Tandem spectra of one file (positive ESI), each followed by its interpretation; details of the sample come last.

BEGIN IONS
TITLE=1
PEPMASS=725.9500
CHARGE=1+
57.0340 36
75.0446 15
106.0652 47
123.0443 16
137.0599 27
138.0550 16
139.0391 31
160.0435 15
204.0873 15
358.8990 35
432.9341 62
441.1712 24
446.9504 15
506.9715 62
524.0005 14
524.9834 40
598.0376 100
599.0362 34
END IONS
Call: Low-mass fragments fit 106.0652 C7H8N+, 75.0446 C3H7O2+, 57.0340 C3H5O+. No confident formula. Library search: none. Elutes at 105 s.

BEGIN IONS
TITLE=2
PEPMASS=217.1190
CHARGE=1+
60.0813 13 C3H10N+
70.0655 11 C4H8N+
73.0288 4 C3H5O2+
74.0604 23 C3H8NO+
84.0446 4 C4H6NO+
85.0286 100 C4H5O2+
111.0204 4
116.0707 68 C5H10NO2+
117.0204 4
147.0310 8
149.0124 9
156.0405 9
159.0654 21 C7H11O4+
174.0512 4
191.0229 5
199.1078 4
200.1282 4
217.1189 11 precursor
END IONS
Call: Ion C9H17N2O4+, likely [M+H]+ of C9H16N2O4; structure open. Elutes at 23 s.

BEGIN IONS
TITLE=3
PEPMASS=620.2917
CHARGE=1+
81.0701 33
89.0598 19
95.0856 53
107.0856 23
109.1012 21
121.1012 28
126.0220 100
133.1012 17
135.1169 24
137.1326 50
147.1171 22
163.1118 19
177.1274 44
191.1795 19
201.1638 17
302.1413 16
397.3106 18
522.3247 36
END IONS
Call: Low-mass fragments fit 147.1171 C11H15+, 137.1326 C10H17+, 135.1169 C10H15+, 133.1012 C10H13+, 121.1012 C9H13+, 109.1012 C8H13+, 107.0856 C8H11+, 95.0856 C7H11+, 89.0598 C4H9O2+, 81.0701 C6H9+. No confident formula. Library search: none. Elutes at 160 s.

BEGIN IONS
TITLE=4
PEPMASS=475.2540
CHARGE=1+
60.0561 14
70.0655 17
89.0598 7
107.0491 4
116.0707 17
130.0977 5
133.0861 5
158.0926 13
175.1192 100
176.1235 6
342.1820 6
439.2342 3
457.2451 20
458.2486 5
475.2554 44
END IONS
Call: Precursor loses H2O to 457.2451. Low-mass fragments fit 116.0707 C5H10NO2+, 89.0598 C4H9O2+, 70.0655 C4H8N+. Formula candidates: C24H35N4O6+, score 0.18. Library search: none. Elutes at 104 s.

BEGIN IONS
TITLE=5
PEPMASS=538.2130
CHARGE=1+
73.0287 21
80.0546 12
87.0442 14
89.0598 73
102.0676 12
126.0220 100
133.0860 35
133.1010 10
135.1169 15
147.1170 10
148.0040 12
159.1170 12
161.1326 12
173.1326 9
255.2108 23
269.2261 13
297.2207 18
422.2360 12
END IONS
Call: Low-mass fragments fit 173.1326 C13H17+, 161.1326 C12H17+, 159.1170 C12H15+, 147.1170 C11H15+, 135.1169 C10H15+, 133.1010 C10H13+, 89.0598 C4H9O2+, 87.0442 C4H7O2+, 73.0287 C3H5O2+. No confident formula. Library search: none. Elutes at 146 s.

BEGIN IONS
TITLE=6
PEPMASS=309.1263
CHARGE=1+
59.0609 9 C2H7N2+
87.0264 3
91.0543 9 C7H7+ benzyl/tropylium
100.0393 14 C4H6NO2+
104.0530 3
128.0529 68 C6H10NS+
129.0565 5
136.0757 15 C8H10NO+ (*NC(=O)Cc1ccccc1)
146.0635 10 C6H12NOS+
174.0584 100 C7H12NO2S+ (*CC1NC(C(=O)O)C(C)(C)S1)
175.0618 8
177.1023 14 C10H13N2O+
263.1211 15 C14H19N2OS+
309.1266 52 precursor
END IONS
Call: [M+H]+ of C15H20N2O3S, probably benzylpenilloic acid, CC1(C)SC(CNC(=O)Cc2ccccc2)NC1C(=O)O. Elutes at 131 s.
Ranked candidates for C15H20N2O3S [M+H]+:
benzylpenilloic acid, CC1(C)SC(CNC(=O)Cc2ccccc2)NC1C(=O)O, p=0.78
none of these, p=0.22

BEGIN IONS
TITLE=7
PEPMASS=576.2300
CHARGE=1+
89.0598 7 C4H9O2+
121.1012 6 C9H13+
126.0220 100 C2H8NO3S+
157.1008 6 C12H13+
208.0636 7 C7H14NO4S+
209.1324 9 C16H17+
211.1482 6 C16H19+
227.1434 6 C16H19O+
235.1484 10 C18H19+
253.1587 10 C18H21O+
317.2265 13 C24H29+
323.2369 8 C23H31O+
335.2366 33 C24H31O+
336.2396 10
353.2479 14 C24H33O2+
448.2509 10 C25H38NO4S+
460.2521 13 C22H38NO9+
496.2695 6
END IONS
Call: Best ion formula, uncertain: C26H42NO9S2+. Elutes at 119 s.
Ranked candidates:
Taurocholenate sulfate, CC(C=CC(=O)NCCS(=O)(=O)O)C1CCC2C3C(O)CC4CC(OS(=O)(=O)O)CCC4(C)C3CC(O)C12C as [M+H-H2O]+, p=0.22
CC(CCC(O)=NCCS(=O)(=O)O)C1CCC2C3C(=O)C=C4CC(OS(=O)(=O)O)CCC4(C)C3CCC12C as [M+H]+, p=0.05
none of these, p=0.73

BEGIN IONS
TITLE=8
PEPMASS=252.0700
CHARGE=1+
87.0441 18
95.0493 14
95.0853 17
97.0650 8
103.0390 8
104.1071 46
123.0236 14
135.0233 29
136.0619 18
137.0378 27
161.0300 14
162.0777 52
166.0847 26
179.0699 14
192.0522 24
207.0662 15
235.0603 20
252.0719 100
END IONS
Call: Best ion formula, uncertain: C8H14NO8+. Possibly formed in the source. Elutes at 44 s.

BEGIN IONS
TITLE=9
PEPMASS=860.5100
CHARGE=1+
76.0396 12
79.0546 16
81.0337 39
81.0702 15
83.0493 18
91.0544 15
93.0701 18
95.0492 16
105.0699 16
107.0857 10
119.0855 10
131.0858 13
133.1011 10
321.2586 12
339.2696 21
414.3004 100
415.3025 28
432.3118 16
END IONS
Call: Low-mass fragments fit 133.1011 C10H13+, 131.0858 C10H11+, 119.0855 C9H11+, 107.0857 C8H11+, 105.0699 C8H9+, 93.0701 C7H9+, 91.0544 C7H7+, 81.0702 C6H9+, 79.0546 C6H7+, 76.0396 C2H6NO2+. No confident formula. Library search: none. Elutes at 180 s.

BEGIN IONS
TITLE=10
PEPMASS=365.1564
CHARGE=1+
81.0700 3 C6H9+
84.0808 2 C5H10N+
86.0966 3 C5H12N+
95.0490 2 C6H7O+
120.0809 2 C8H10N+
125.0594 1 C7H9O2+
138.0551 7 C7H8NO2+
153.0546 2 C8H9O3+
167.0704 7 C9H11O3+
168.0756 5
185.0813 3
267.1740 2
301.1164 1 C14H15N5O3+•
306.1591 3
319.1299 6 C14H17N5O4+•
320.1314 1
347.1669 2
365.1579 100 precursor
END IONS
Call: Best ion formula, uncertain: C15H21N6O5+. The call may need more than this one scan. Elutes at 104 s.

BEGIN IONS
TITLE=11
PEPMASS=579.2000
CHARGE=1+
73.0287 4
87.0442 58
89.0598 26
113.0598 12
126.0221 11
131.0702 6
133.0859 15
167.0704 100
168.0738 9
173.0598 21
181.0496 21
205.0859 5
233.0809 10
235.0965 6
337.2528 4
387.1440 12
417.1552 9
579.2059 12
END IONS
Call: Low-mass fragments fit 89.0598 C4H9O2+, 87.0442 C4H7O2+. No confident formula. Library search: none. Elutes at 120 s.

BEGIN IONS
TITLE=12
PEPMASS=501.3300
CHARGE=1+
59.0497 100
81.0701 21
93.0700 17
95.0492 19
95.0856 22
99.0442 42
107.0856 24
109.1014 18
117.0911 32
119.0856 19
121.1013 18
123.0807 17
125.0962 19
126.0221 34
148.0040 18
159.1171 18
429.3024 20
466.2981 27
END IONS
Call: Low-mass fragments fit 159.1171 C12H15+, 121.1013 C9H13+, 119.0856 C9H11+, 109.1014 C8H13+, 107.0856 C8H11+, 95.0856 C7H11+, 93.0700 C7H9+, 81.0701 C6H9+, 59.0497 C3H7O+. No confident formula. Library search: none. Elutes at 190 s.

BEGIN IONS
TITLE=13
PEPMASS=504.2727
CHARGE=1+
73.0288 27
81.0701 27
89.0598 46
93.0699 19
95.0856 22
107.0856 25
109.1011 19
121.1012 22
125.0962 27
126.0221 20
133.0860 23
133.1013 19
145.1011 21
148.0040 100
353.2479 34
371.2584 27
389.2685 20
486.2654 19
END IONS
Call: Low-mass fragments fit 145.1011 C11H13+, 133.1013 C10H13+, 121.1012 C9H13+, 109.1011 C8H13+, 107.0856 C8H11+, 95.0856 C7H11+, 93.0699 C7H9+, 89.0598 C4H9O2+, 81.0701 C6H9+, 73.0288 C3H5O2+. No confident formula. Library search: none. Elutes at 164 s.

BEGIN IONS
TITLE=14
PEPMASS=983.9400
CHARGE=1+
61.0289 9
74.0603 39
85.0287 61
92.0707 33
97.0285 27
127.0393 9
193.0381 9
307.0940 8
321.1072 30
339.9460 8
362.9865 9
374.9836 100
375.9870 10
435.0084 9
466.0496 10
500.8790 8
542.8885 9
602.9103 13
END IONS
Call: Low-mass fragments fit 92.0707 C3H10NO2+, 85.0287 C4H5O2+, 74.0603 C3H8NO+, 61.0289 C2H5O2+. No confident formula. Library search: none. Elutes at 30 s.

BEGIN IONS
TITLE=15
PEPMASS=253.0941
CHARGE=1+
84.0811 3
87.0443 8 C4H7O2+
117.0548 4
125.1076 5 C7H13N2+
136.0620 6
137.0460 100 C5H5N4O+
138.0500 5
195.1131 19
END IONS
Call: Likely Deoxyinosine, O=c1[nH]cnc2c1ncn2C1CC(O)C(CO)O1 or a close isomer (C10H12N4O4, [M+H]+). Elutes at 26 s.
Ranked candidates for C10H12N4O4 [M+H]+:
Deoxyinosine, O=c1[nH]cnc2c1ncn2C1CC(O)C(CO)O1, p=0.36
none of these, p=0.64

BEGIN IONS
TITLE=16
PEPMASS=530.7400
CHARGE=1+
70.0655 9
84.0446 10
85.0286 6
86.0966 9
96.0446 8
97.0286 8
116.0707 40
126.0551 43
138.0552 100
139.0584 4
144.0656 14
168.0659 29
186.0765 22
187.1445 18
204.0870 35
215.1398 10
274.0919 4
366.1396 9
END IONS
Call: Low-mass fragments fit 144.0656 C6H10NO3+, 116.0707 C5H10NO2+, 86.0966 C5H12N+, 85.0286 C4H5O2+, 84.0446 C4H6NO+, 70.0655 C4H8N+. No confident formula. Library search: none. Elutes at 87 s.

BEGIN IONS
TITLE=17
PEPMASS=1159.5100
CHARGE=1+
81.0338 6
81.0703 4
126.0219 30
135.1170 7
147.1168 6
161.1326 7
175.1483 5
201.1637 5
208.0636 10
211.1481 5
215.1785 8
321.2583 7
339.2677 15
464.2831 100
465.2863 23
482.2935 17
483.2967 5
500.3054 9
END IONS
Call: Low-mass fragments fit 161.1326 C12H17+, 147.1168 C11H15+, 135.1170 C10H15+. No confident formula. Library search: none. Elutes at 163 s.

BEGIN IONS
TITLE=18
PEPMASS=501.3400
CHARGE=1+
81.0700 16 C6H9+
93.0699 11 C7H9+
95.0856 15 C7H11+
99.0440 19 C5H7O2+
107.0856 16 C8H11+
109.1012 14 C8H13+
121.1013 16 C9H13+
123.0805 11 C8H11O+
125.0962 13 C8H13O+
126.0220 100 C2H8NO3S+
133.1012 12 C10H13+
135.1170 15 C10H15+
147.1169 11 C11H15+
149.1326 12 C11H17+
323.2729 18 C24H35+
341.2841 20 C24H37O+
466.2986 85 C26H44NO4S+
467.3026 30
END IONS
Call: Likely Taurolithocholic acid, CC(CCC(=O)NCCS(=O)(=O)O)C1CCC2C3CCC4CC(O)CCC4(C)C3CCC12C or a close isomer (C26H45NO5S, [M+NH4]+). Elutes at 176 s.
Ranked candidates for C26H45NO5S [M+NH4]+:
Taurolithocholic acid, CC(CCC(=O)NCCS(=O)(=O)O)C1CCC2C3CCC4CC(O)CCC4(C)C3CCC12C, p=0.40
CC(CCC(=O)NCCS(=O)(=O)O)C1CCC2C3CCC4CC(O)CCC4(C)C3CC(C)C12, p=0.03
none of these, p=0.57

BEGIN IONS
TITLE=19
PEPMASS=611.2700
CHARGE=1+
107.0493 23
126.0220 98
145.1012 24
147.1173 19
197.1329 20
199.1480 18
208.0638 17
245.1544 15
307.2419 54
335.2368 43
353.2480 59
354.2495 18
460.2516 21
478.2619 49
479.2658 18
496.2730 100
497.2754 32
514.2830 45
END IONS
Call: Low-mass fragments fit 147.1173 C11H15+, 145.1012 C11H13+. No confident formula. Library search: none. Elutes at 137 s.

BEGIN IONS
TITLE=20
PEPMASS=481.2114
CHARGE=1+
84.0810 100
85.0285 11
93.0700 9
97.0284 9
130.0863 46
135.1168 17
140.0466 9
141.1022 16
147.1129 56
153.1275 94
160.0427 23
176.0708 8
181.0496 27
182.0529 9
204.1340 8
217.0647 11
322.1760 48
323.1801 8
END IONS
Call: Low-mass fragments fit 147.1129 C6H15N2O2+, 135.1168 C10H15+, 93.0700 C7H9+, 85.0285 C4H5O2+, 84.0810 C5H10N+. No confident formula. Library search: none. Elutes at 126 s.

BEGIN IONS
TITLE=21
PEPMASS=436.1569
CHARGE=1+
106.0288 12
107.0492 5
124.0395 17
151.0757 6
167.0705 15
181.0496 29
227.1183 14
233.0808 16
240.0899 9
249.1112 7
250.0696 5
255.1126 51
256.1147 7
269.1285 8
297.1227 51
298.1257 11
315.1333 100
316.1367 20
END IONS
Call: Formula candidates: C16H26N3O11+, score 0.09. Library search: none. Elutes at 120 s.

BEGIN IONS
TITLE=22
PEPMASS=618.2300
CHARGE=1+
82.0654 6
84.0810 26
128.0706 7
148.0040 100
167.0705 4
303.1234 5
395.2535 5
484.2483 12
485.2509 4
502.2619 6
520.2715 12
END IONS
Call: Low-mass fragments fit 84.0810 C5H10N+, 82.0654 C5H8N+. No confident formula. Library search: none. Elutes at 116 s.

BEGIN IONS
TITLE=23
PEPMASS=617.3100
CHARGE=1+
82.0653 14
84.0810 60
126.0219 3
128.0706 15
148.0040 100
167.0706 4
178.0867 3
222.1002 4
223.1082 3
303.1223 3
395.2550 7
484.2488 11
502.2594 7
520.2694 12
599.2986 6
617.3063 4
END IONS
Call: Low-mass fragments fit 84.0810 C5H10N+, 82.0653 C5H8N+. No confident formula. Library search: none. Elutes at 116 s.

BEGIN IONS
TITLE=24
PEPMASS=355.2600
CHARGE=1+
81.0701 46 C6H9+
89.0598 19
93.0700 34 C7H9+
95.0857 29 C7H11+
99.0442 22 C5H7O2+
105.0700 33 C8H9+
107.0856 37 C8H11+
119.0857 24 C9H11+
121.1013 26 C9H13+
131.0856 21 C10H11+
133.1012 38 C10H13+
135.1169 24 C10H15+
145.1013 49 C11H13+
147.1169 38 C11H15+
159.1170 51 C12H15+
161.1328 20 C12H17+
213.1636 20 C16H21+
355.2640 100 precursor
END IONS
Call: Ion C24H35O2+, likely [M+H-2H2O]+ of C24H38O4; structure open. Elutes at 173 s.
Ranked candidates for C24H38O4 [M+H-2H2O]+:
CC(CCC(=O)O)C1CCC2C3C(O)CC4CCC=CC4(C)C3CC(O)C12C, p=0.06
Apocholic acid, CC(CCC(=O)O)C1CCC2=C3CCC4CC(O)CCC4(C)C3CC(O)C21C, p=0.06
none of these, p=0.88

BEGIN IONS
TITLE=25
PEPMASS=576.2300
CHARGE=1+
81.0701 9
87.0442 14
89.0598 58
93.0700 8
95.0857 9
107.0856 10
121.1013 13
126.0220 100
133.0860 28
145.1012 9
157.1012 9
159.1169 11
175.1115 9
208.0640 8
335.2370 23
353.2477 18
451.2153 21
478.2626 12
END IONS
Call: Low-mass fragments fit 159.1169 C12H15+, 157.1012 C12H13+, 145.1012 C11H13+, 121.1013 C9H13+, 107.0856 C8H11+, 95.0857 C7H11+, 93.0700 C7H9+, 89.0598 C4H9O2+, 87.0442 C4H7O2+, 81.0701 C6H9+. No confident formula. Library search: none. Elutes at 144 s.

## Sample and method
Organism or sample type: Homo sapiens
MS platform: Q Exactive
Extract: ethanol-water (9:1)
Time: day 1
Method: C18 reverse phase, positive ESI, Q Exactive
Material: feces
